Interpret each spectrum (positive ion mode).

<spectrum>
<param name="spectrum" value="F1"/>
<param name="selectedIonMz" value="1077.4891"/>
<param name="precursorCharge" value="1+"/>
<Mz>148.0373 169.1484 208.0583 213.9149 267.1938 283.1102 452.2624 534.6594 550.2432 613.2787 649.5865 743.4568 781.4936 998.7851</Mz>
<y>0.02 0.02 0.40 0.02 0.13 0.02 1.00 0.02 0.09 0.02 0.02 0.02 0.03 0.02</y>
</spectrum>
Ion C44H84N2NaO22P2+, likely [2M+Na]+ of C22H42NO11P; structure open. Another ion of the same compound would help confirm this. Estimated probability 0.70. RT = 7.3 min.
Peaks: 267.1938 C14H28NaO3+; 208.0583 C8H11NNaO4+

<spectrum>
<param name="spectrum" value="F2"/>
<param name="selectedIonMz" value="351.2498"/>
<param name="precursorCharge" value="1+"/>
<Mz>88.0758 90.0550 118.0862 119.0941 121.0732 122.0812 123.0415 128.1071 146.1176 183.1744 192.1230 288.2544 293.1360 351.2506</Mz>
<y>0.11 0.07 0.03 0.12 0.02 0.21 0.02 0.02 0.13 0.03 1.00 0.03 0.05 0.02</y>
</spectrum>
Tentative composition C16H35N2O6+. Estimated probability 0.51. RT = 7.6 min.
Peaks: 351.2506 precursor; 192.1230 C8H18NO4+; 146.1176 C7H16NO2+; 122.0812 C4H12NO3+; 90.0550 C3H8NO2+; 88.0758 C4H10NO+

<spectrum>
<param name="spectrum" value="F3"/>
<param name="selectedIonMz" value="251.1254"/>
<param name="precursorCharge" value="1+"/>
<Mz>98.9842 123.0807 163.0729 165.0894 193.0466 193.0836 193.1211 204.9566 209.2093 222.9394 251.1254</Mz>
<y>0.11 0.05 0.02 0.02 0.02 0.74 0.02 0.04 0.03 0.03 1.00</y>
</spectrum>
Ion C12H20NaO4+, likely [M+Na]+ of C12H20O4; structure open. Estimated probability 0.72. RT = 7.7 min.
Peaks: 251.1254 precursor; 193.0836 C9H14NaO3+ (C3H6O lost); 123.0807 C8H11O+

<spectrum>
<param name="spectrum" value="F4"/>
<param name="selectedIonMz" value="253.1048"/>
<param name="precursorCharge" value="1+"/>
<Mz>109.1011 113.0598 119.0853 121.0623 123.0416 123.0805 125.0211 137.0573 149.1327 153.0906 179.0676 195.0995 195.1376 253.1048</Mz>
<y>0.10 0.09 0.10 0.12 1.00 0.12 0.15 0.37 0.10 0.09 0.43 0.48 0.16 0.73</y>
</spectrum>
Ion C11H18NaO5+, likely [M+Na]+ of C11H18O5; structure open. Estimated probability 0.82. RT = 7.9 min.
Peaks: 253.1048 precursor; 195.0995 C9H16NaO3+ (C2H2O2 lost); 179.0676 C8H12NaO3+ (C3H6O2 lost); 153.0906 C9H13O2+; 137.0573 C6H10NaO2+; 125.0211 C4H6NaO3+; 123.0805 C8H11O+; 123.0416 C5H8NaO2+; 121.0623 C6H10NaO+; 119.0853 C9H11+; 113.0598 C6H9O2+; 109.1011 C8H13+

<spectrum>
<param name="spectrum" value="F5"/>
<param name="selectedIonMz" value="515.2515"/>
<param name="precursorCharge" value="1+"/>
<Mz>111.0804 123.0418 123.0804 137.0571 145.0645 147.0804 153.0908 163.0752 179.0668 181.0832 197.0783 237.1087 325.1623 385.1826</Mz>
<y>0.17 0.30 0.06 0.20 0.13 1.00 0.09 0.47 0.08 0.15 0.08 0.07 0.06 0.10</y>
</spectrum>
Tentative formulas, best first: C29H34F3N2O3+ (score 0.27, explains 93%). Fragments with one fitting formula: 123.0804 C8H11O+, 111.0804 C7H11O+. RT = 7.9 min

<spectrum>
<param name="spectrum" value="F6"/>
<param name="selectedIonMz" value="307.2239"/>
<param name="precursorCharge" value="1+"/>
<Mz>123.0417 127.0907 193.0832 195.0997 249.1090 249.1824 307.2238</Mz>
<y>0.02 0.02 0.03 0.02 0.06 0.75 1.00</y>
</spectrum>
Tentative composition C17H32NaO3+. Estimated probability 0.56. RT = 8.0 min.
Peaks: 307.2238 precursor; 249.1824 C14H26NaO2+ (C3H6O lost); 193.0832 C9H14NaO3+

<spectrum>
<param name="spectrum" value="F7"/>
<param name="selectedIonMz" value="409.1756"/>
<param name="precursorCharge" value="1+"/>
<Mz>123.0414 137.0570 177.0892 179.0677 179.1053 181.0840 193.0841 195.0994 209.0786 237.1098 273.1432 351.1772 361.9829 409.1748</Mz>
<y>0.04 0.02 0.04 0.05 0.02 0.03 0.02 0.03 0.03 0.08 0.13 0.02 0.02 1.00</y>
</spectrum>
Tentative composition C21H26N2NaO5+. Another ion of the same compound would help confirm this. Estimated probability 0.51. RT = 8.1 min.
Peaks: 409.1748 precursor; 237.1098 C11H18NaO4+; 209.0786 C9H14NaO4+; 195.0994 C9H16NaO3+; 193.0841 C9H14NaO3+; 181.0840 C8H14NaO3+; 179.1053 C9H16NaO2+; 179.0677 C8H12NaO3+; 177.0892 C9H14NaO2+; 137.0570 C6H10NaO2+; 123.0414 C5H8NaO2+

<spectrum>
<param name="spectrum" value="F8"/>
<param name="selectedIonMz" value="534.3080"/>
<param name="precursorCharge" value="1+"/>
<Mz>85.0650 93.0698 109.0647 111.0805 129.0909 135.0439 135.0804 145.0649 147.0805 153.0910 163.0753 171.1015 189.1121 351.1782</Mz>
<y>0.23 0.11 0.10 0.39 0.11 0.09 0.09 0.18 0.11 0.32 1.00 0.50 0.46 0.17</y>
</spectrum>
Tentative composition C29H44NO8+. This spectrum alone may not be enough to confirm it. Estimated probability 0.54. RT = 8.2 min.
Peaks: 189.1121 C9H17O4+; 171.1015 C9H15O3+; 163.0753 C10H11O2+; 153.0910 C9H13O2+; 147.0805 C10H11O+; 145.0649 C10H9O+; 135.0804 C9H11O+; 135.0439 C8H7O2+; 129.0909 C7H13O2+; 111.0805 C7H11O+; 109.0647 C7H9O+; 93.0698 C7H9+; 85.0650 C5H9O+

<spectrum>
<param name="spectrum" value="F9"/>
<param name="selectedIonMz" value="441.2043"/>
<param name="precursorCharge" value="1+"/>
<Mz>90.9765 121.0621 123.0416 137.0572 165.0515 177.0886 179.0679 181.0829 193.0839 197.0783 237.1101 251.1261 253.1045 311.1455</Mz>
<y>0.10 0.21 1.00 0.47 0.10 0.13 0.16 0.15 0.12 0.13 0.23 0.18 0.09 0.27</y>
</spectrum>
Probably not a sample metabolite as such: magnesium adduct ion, MgC17H34N2O8Na+. Estimated probability 0.56. RT = 8.2 min

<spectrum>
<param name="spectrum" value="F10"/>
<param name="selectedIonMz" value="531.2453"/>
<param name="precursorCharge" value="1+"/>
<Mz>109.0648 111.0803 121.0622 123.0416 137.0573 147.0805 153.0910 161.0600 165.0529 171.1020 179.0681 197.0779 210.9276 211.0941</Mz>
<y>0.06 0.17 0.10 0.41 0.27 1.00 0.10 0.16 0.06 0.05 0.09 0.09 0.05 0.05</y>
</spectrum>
Fragments with one fitting formula: 171.1020 C9H15O3+, 111.0803 C7H11O+, 109.0648 C7H9O+. RT = 8.2 min

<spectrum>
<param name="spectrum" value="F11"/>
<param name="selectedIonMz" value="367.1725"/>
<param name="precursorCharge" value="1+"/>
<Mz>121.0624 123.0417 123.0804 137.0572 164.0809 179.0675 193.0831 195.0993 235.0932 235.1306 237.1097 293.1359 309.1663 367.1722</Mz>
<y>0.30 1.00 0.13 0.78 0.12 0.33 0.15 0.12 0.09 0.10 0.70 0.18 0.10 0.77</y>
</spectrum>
Ion C17H28NaO7+, likely [M+Na]+ of C17H28O7; structure open. Estimated probability 0.83. RT = 8.3 min.
Peaks: 367.1722 precursor; 309.1663 C15H26NaO5+ (C2H2O2 lost); 293.1359 C14H22NaO5+ (C3H6O2 lost); 237.1097 C11H18NaO4+; 235.1306 C12H20NaO3+; 235.0932 C11H16NaO4+; 195.0993 C9H16NaO3+; 193.0831 C9H14NaO3+; 179.0675 C8H12NaO3+; 137.0572 C6H10NaO2+; 123.0804 C8H11O+; 123.0417 C5H8NaO2+; 121.0624 C6H10NaO+

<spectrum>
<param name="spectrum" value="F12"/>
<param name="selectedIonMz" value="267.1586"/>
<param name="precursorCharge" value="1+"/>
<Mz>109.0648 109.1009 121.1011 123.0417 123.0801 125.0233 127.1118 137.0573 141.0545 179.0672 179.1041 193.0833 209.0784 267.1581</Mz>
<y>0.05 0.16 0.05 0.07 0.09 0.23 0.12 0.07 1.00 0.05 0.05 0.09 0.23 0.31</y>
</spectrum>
Ion C15H23O4+, likely [M+H]+ of C15H22O4; structure open. Estimated probability 0.74. RT = 8.4 min.
Peaks: 267.1581 precursor; 141.0545 C7H9O3+; 127.1118 C8H15O+; 125.0233 C6H5O3+; 123.0801 C8H11O+; 121.1011 C9H13+; 109.1009 C8H13+; 109.0648 C7H9O+

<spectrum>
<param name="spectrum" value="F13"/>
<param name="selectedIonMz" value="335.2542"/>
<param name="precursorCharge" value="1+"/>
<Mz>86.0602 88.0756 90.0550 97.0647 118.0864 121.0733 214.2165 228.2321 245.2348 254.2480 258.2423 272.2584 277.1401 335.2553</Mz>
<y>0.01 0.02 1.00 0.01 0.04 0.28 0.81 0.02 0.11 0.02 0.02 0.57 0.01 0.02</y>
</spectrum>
Tentative formulas, best first: C16H35N2O5+ (score 0.35, explains 98%). Fragments with one fitting formula: 90.0550 C3H8NO2+. RT = 8.4 min

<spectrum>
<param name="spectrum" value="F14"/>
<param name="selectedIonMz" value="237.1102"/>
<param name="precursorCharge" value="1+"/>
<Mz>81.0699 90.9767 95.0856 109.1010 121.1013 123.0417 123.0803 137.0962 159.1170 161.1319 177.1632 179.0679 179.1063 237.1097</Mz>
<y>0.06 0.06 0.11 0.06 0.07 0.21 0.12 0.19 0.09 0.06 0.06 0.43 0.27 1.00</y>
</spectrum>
Ion C11H18NaO4+, likely [M+Na]+ of C11H18O4; structure open. Estimated probability 0.83. RT = 8.5 min.
Peaks: 237.1097 precursor; 179.1063 C11H15O2+ (H3NaO2 lost); 179.0679 C8H12NaO3+ (C3H6O lost); 137.0962 C9H13O+; 123.0803 C8H11O+; 123.0417 C5H8NaO2+; 121.1013 C9H13+; 109.1010 C8H13+; 95.0856 C7H11+; 81.0699 C6H9+

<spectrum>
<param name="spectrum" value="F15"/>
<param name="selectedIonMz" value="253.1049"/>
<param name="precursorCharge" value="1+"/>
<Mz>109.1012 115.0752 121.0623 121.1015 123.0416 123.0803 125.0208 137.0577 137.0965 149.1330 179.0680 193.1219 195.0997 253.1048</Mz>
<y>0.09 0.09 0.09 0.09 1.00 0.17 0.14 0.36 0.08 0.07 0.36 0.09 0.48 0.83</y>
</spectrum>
Ion C11H18NaO5+, likely [M+Na]+ of C11H18O5; structure open. Estimated probability 0.84. RT = 8.5 min.
Peaks: 253.1048 precursor; 195.0997 C9H16NaO3+ (C2H2O2 lost); 179.0680 C8H12NaO3+ (C3H6O2 lost); 137.0965 C9H13O+; 137.0577 C6H10NaO2+; 125.0208 C4H6NaO3+; 123.0803 C8H11O+; 123.0416 C5H8NaO2+; 121.1015 C9H13+; 121.0623 C6H10NaO+; 115.0752 C6H11O2+; 109.1012 C8H13+

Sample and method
Species: Escherichia coli
Acquired on: Q Exactive
Preparation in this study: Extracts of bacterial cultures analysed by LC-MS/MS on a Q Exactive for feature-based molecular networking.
This injection: strain: Nissle
Project: LC-MS viewer Example Data E. coli Nissel
MassIVE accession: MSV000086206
